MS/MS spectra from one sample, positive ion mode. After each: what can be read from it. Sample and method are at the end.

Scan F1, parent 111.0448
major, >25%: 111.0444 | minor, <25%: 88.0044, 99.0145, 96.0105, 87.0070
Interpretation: Ion formula probably C6H7O2+. A better scan would help confirm this. RT = 0.6 min

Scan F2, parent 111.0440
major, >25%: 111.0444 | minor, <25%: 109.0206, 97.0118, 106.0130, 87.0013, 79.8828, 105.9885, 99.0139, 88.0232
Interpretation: Ion C6H7O2+, likely [M+H]+ of C6H6O2; structure open. RT = 0.7 min

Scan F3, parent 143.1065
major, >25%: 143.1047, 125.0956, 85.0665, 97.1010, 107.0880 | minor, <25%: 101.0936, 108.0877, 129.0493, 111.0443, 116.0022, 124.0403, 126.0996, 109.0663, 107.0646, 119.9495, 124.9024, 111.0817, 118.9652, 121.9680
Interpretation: Neutral losses: H2O to 125.0956, CH2O2 to 97.1010. Low-mass fragments fit 97.1010 C7H13+. No confident formula. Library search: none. RT = 0.9 min

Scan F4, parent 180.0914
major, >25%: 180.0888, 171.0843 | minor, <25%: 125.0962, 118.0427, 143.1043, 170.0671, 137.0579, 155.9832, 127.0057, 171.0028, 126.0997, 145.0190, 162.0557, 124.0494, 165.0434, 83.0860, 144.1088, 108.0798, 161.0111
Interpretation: No confident formula. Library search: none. RT = 0.9 min

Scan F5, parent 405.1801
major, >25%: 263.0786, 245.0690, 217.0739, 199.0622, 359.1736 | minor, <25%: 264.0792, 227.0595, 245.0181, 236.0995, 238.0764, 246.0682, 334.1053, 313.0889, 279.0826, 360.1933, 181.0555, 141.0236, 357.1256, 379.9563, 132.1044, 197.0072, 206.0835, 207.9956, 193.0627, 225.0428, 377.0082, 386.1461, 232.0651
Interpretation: Ion formula probably C24H25N2O4+. A better scan would help confirm this. Estimated probability 0.70. RT = 0.9 min.
Assigned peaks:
359.1736 C23H23N2O2+ loss of CH2O2
334.1053 C20H16NO4+ loss of C4H9N
245.0690 C13H11NO4+•
238.0764 C19H10+•
217.0739 C12H11NO3+•
199.0622 C12H9NO2+•

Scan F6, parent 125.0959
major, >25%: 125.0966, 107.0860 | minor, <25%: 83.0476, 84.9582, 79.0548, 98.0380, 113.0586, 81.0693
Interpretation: Ion C8H13O+, likely [M+H]+ of C8H12O; structure open. Likely class: Organooxygen compounds. Estimated probability 0.87. RT = 0.9 min.
Assigned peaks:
125.0966 C8H13O+ precursor
107.0860 C8H11+ loss of H2O
81.0693 C6H9+ loss of C2H4O
79.0548 C6H7+ loss of C2H6O
Chance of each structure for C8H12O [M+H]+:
3,6-dimethylcyclohex-3-en-1-one, CC1=CCC(C)C(=O)C1: 9%
6-Methyl-3,5-heptadien-2-one, CC(=O)C=CC=C(C)C: 9%
4,6-dimethylcyclohex-3-en-1-one, CC1=CCC(=O)C(C)C1: 5%
3,5,5-trimethyl-2-cyclopenten-1-one, CC1=CC(=O)C(C)(C)C1: 3%
not listed: 74%

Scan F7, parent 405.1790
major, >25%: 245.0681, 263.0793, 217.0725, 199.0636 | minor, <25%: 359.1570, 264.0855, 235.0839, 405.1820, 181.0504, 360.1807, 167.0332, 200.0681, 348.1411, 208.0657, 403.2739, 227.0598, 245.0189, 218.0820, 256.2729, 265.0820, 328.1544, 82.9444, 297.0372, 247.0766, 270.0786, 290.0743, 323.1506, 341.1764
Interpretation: Ion formula probably C24H25N2O4+. A better scan would help confirm this. Estimated probability 0.69. RT = 0.9 min.
Assigned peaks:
405.1820 C24H25N2O4+ precursor
328.1544 C19H22NO4+ loss of C5H3N
245.0681 C13H11NO4+•
235.0839 C12H13NO4+•
218.0820 C12H12NO3+
217.0725 C12H11NO3+•
199.0636 C12H9NO2+•
167.0332 C8H7O4+

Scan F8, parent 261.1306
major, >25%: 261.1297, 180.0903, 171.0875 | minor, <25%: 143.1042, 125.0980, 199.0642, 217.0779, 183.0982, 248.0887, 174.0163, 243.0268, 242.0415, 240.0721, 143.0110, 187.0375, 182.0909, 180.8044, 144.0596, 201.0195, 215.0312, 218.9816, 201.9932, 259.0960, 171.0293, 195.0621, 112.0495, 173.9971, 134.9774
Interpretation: Ion formula probably C10H22NaO6+. Another ion of the same compound would help confirm this. RT = 1.0 min

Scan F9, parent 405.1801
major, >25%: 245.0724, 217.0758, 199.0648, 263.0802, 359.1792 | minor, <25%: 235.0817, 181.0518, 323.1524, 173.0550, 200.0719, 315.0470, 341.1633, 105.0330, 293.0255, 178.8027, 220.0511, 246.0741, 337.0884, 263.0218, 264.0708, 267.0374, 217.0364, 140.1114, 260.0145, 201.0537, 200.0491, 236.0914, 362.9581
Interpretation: Ion formula probably C24H25N2O4+. A better scan would help confirm this. RT = 1.0 min

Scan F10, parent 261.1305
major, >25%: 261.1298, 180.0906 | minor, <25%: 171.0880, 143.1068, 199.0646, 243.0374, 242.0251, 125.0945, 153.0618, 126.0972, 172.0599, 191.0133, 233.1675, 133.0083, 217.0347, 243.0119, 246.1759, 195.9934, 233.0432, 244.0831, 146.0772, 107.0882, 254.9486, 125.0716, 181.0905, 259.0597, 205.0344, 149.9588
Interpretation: Ion formula probably C10H22NaO6+. Another ion of the same compound would help confirm this. RT = 1.0 min

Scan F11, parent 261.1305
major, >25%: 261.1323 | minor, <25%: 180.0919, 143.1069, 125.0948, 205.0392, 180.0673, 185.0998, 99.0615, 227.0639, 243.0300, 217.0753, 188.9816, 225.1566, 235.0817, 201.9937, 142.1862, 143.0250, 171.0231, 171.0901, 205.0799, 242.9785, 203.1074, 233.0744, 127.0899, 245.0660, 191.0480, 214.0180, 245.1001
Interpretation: Ion formula probably C10H22NaO6+. Another ion of the same compound would help confirm this. RT = 1.0 min

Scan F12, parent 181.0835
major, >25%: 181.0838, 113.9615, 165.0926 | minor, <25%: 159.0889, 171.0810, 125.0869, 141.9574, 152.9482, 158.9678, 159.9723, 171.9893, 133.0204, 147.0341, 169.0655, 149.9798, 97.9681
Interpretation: Likely inorganic or metal-containing ion. A better scan would help confirm this. Estimated probability 0.78. RT = 1.0 min

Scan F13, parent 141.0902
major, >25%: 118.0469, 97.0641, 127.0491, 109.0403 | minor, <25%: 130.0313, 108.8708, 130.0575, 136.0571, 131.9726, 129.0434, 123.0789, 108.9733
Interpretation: Ion formula probably C8H13O2+. A better scan would help confirm this. Some main peaks are unassigned, so the spectrum may be mixed. RT = 1.0 min

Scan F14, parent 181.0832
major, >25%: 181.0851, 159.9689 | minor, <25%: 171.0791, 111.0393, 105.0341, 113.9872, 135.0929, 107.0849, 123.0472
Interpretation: Likely inorganic or metal-containing ion. A better scan would help confirm this. Estimated probability 0.75. RT = 1.0 min

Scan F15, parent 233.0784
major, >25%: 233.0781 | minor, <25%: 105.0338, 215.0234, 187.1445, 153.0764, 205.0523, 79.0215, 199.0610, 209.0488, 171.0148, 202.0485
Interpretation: Ion formula probably C11H14NaO4+. A better scan would help confirm this. RT = 1.1 min

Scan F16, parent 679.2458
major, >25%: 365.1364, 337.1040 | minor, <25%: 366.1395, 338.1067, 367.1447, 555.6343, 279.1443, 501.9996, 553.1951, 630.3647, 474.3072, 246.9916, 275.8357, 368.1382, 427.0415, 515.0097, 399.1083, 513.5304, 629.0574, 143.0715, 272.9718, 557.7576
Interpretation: Ion formula probably C35H35N8O5S+. A better scan would help confirm this. Estimated probability 0.73. RT = 1.3 min.
Assigned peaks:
279.1443 C13H19N4O3+
Chance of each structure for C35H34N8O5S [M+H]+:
[C-]#[N+]C(=Cc1cc2c(s1)-c1ccc(N(C)CCOC(=O)NCc3ccc(COc4nc(N)nc5nc[nH]c45)cc3)cc1C2(C)C)C(=O)OC: 20%
COC(=O)C(C#N)=Cc1cc2c(s1)-c1ccc(N(C)CCOC(=O)NCc3ccc(COc4nc(N)nc5nc[nH]c45)cc3)cc1C2(C)C: 9%
not listed: 71%

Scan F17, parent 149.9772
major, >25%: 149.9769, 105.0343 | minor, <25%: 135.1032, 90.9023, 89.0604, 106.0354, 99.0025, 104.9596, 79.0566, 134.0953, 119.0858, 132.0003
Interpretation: No confident formula. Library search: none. RT = 1.4 min

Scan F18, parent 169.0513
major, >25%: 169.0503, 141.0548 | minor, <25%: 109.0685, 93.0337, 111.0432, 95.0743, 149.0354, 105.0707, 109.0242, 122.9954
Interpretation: Low-mass fragments fit 141.0548 C7H9O3+, 93.0337 C6H5O+. No confident formula. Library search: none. RT = 1.5 min

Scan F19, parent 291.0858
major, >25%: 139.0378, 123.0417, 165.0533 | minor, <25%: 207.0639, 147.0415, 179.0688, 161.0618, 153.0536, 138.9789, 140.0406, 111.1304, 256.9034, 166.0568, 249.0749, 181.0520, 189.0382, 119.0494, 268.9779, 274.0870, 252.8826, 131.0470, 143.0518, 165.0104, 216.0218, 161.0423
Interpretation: The ion is C15H15O6+. A better scan would help confirm this. RT = 1.5 min

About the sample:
Organism: Homo sapiens
Instrument: maXis
Material: feces
Project: Danone fermentation study
Keywords: fecal, fermentation, fermented foods
Accession: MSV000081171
